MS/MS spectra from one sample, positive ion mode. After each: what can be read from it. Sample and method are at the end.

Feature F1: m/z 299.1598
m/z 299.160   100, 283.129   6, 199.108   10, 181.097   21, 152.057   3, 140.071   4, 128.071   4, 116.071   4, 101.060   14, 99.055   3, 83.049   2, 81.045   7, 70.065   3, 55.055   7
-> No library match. Formula candidates: C14H23N2O5+ 0.86. If right, neutral C14H22N2O5, [M+H]+. Under C14H23N2O5+: assigned ions: 199.108 C9H15N2O3+, 181.097 C9H13N2O2+, 101.060 C5H9O2+, 55.055 C4H7+. tR 30 s.

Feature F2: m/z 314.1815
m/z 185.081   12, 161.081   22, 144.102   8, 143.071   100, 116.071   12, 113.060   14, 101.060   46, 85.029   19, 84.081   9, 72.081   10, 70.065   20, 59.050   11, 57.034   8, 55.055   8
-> Peaks explained: 185.081 C9H13O4+, 161.081 C7H13O4+, 143.071 C7H11O3+, 113.060 C6H9O2+, 101.060 C5H9O2+, 85.029 C4H5O2+. C12H28NO8+; most likely C12H24O8 as [M+NH4]+. No structure assigned. Confidence 0.78. tR 30 s.

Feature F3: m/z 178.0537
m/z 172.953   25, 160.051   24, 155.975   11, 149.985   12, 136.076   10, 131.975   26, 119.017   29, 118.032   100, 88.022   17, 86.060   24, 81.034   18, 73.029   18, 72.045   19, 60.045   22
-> Assigned ions: 119.017 C4H7O2S+, 118.032 C4H8NOS+, 86.060 C4H8NO+. C6H12NO3S+; most likely C6H11NO3S as [M+H]+. No structure assigned. Confidence 0.82. tR 31 s.

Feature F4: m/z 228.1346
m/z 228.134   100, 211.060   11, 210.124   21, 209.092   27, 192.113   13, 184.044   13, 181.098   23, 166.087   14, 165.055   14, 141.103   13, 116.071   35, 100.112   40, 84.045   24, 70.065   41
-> Ion formula probably C10H18N3O3+. This scan alone may not settle the call. Confidence 0.89. tR 34 s.
Possible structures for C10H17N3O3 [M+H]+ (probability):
- CC(O)CNC(Cc1cncn1C)C(=O)O (14%)
- CC(CO)NC(Cc1cncn1C)C(=O)O (6%)
- none of these (80%)

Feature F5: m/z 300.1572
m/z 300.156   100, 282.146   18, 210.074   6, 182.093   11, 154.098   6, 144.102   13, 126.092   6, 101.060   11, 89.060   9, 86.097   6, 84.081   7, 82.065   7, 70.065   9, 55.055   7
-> Fragment formulas: 282.146 C13H20N3O4+, 182.093 C8H12N3O2+, 144.102 C7H14NO2+, 101.060 C5H9O2+, 89.060 C4H9O2+, 70.065 C4H8N+. Ion formula probably C13H22N3O5+. Confidence 0.75. tR 37 s.

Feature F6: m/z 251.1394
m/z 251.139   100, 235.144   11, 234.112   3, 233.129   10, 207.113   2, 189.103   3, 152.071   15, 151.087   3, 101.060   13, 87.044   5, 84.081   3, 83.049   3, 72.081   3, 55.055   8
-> Ion formula probably C13H19N2O3+. This scan alone may not settle the call. Confidence 0.81. tR 40 s.

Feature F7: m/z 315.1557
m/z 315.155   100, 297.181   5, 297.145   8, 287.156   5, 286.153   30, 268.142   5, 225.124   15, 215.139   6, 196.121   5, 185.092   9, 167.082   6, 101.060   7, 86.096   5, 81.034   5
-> Ion formula probably C14H23N2O6+. Confidence 0.81. tR 42 s.

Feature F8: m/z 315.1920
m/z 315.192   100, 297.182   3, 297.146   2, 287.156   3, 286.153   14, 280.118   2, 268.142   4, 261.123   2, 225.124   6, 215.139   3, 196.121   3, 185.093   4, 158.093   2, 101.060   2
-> Ion formula probably C15H27N2O5+. This ion alone may not settle the call. Confidence 0.67. tR 45 s.

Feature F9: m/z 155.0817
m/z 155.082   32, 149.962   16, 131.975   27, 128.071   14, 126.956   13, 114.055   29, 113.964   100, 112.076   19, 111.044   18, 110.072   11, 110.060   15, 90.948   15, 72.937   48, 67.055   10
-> C7H11N2O2+; most likely C7H10N2O2 as [M+H]+. No structure assigned. Much of the strong signal is not assigned to this ion. tR 46 s.

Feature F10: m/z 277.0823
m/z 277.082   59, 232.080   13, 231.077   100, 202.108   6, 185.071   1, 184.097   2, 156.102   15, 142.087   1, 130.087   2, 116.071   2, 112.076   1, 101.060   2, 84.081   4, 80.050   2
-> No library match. Formula candidates: C13H13N2O5+ 0.83. If right, neutral C13H12N2O5, [M+H]+. Precursor loses CH2O2 to 231.077. tR 48 s.

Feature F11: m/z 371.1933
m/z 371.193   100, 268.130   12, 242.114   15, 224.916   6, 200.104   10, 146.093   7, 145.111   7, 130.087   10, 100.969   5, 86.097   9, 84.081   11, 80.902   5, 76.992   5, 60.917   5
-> Ion formula probably C16H27N4O6+. This ion alone may not settle the call. Confidence 0.76. tR 53 s.

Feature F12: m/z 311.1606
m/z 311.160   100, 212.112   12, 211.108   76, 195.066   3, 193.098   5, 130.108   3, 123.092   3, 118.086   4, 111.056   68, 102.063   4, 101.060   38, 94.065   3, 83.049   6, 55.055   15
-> Ion formula probably C15H23N2O5+. This ion alone may not settle the call. Confidence 0.65. tR 61 s.

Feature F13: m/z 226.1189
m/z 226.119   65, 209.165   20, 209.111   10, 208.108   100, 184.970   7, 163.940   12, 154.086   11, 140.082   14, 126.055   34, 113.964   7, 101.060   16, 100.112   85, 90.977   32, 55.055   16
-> Ion formula probably C10H16N3O3+. This scan alone may not settle the call. Confidence 0.81. tR 70 s.

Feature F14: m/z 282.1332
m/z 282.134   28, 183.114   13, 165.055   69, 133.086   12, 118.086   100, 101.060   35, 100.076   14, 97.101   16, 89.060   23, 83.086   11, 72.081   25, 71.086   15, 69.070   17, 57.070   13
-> Peaks explained: 165.055 C9H9O3+, 118.086 C5H12NO2+. C14H20NO5+; most likely C14H19NO5 as [M+H]+. No structure assigned. Confidence 0.71. tR 75 s.

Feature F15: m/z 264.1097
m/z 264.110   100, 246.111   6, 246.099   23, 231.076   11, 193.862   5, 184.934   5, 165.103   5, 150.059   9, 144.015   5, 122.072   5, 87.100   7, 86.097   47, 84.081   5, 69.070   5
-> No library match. Formula candidates: C11H14N5O3+ 0.94. If right, neutral C11H13N5O3, [M+H]+. Under C11H14N5O3+: fragments: 246.099 C11H12N5O2+, 165.103 C9H13N2O+, 69.070 C5H9+. Precursor loses H2O to 246.099. tR 76 s.

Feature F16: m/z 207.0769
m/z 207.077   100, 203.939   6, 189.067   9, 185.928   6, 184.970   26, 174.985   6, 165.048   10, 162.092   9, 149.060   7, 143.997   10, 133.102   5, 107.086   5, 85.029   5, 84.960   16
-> Ion formula probably C10H11N2O3+. This scan alone may not settle the call. tR 83 s.

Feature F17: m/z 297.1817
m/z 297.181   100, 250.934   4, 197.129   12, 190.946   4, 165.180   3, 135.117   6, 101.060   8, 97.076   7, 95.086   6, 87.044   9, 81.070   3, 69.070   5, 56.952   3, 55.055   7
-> Ion formula probably C15H25N2O4+. This scan alone may not settle the call. Confidence 0.76. tR 87 s.

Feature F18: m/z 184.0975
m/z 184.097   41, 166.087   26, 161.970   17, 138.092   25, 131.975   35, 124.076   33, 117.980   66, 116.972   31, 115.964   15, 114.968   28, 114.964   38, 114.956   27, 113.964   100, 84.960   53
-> Main product ions: 166.087 C9H12NO2+, 138.092 C8H12NO+, 124.076 C7H10NO+. Ion formula probably C9H14NO3+. Much of the strong signal is not assigned to this ion. tR 99 s.

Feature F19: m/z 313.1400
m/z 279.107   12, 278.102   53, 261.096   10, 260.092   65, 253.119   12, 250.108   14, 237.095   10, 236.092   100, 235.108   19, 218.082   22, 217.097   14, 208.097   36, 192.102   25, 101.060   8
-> Fragments: 278.102 C14H16NO5+, 260.092 C14H14NO4+, 236.092 C12H14NO4+. C14H21N2O6+; most likely C14H20N2O6 as [M+H]+. No structure assigned. Confidence 0.83. tR 112 s.

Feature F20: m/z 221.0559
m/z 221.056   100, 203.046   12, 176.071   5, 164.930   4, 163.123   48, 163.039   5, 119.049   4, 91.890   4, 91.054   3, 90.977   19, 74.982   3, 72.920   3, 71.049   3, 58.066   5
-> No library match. No confident formula. Precursor loses H2O to 203.046. Low-mass fragments fit 91.054 C7H7+, 71.049 C4H7O+. tR 112 s.

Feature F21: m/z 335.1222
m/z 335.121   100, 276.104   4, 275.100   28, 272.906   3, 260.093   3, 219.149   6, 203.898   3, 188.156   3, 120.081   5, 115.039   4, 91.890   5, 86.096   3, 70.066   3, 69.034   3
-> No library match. No confident formula. Precursor loses C2H4O2 to 275.100. Low-mass fragments fit 120.081 C8H10N+, 115.039 C5H7O3+, 86.096 C5H12N+, 70.066 C4H8N+, 69.034 C4H5O+. tR 116 s.

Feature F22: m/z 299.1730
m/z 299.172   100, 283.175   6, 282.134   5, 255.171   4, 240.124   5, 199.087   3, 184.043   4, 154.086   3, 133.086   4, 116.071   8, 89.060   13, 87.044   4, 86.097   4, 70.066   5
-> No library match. No confident formula. Low-mass fragments fit 154.086 C8H12NO2+, 133.086 C6H13O3+, 116.071 C5H10NO2+, 89.060 C4H9O2+, 87.044 C4H7O2+, 86.097 C5H12N+, 70.066 C4H8N+. tR 117 s.

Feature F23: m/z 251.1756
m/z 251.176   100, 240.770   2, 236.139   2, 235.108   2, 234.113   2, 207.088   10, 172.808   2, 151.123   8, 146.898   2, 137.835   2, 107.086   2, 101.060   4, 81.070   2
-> Fragment formulas: 151.123 C9H15N2+, 101.060 C5H9O2+. Ion formula probably C14H23N2O2+. tR 120 s.

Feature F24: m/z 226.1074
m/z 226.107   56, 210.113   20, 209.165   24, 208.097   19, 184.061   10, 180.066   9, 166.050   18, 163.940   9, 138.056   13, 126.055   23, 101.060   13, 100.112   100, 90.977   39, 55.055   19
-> Assigned ions: 208.097 C11H14NO3+, 126.055 C6H8NO2+, 55.055 C4H7+. Composition C11H16NO4+; not identified further. tR 124 s.

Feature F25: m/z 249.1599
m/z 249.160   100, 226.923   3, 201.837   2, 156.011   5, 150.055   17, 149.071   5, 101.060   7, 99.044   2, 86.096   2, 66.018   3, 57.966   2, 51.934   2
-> Main product ions: 150.055 C8H8NO2+, 149.071 C8H9N2O+, 101.060 C5H9O2+. Ion formula probably C14H21N2O2+. Confidence 0.80. tR 124 s.

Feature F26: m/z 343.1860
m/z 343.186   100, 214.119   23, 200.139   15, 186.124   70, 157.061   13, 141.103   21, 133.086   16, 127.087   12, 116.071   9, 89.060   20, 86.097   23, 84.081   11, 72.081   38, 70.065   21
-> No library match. No confident formula. Low-mass fragments fit 157.061 C6H9N2O3+, 141.103 C7H13N2O+, 133.086 C6H13O3+, 127.087 C6H11N2O+, 89.060 C4H9O2+, 86.097 C5H12N+, 72.081 C4H10N+, 70.065 C4H8N+. tR 126 s.

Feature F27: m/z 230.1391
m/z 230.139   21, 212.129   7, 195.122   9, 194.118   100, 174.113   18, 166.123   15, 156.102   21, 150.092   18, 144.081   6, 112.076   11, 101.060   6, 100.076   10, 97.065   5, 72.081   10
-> C11H20NO4+; most likely C11H19NO4 as [M+H]+. No structure assigned. This scan alone may not settle the call. Confidence 0.77. tR 129 s.

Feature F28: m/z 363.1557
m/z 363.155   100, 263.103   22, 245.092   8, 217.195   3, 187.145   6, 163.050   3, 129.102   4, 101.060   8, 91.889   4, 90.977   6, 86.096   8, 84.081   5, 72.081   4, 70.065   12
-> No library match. Formula candidates: C18H23N2O6+ 0.30. Low-mass fragments fit 129.102 C6H13N2O+, 101.060 C5H9O2+, 86.096 C5H12N+, 84.081 C5H10N+, 72.081 C4H10N+, 70.065 C4H8N+. tR 130 s.

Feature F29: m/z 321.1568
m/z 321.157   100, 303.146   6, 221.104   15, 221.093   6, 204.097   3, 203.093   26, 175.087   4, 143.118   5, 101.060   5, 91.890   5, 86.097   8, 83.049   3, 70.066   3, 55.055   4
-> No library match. Formula candidates: C15H21N4O4+ 0.48. Precursor loses H2O to 303.146. Low-mass fragments fit 143.118 C7H15N2O+, 101.060 C5H9O2+, 86.097 C5H12N+, 83.049 C5H7O+, 70.066 C4H8N+, 55.055 C4H7+. tR 132 s.

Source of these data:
Source: Homo sapiens
MS platform: Q Exactive
Preparation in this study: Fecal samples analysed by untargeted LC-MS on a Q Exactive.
Clinical group: inflammatory bowel disease
Material: feces
Dataset: IBD Stool Samples Metabolomics
Repository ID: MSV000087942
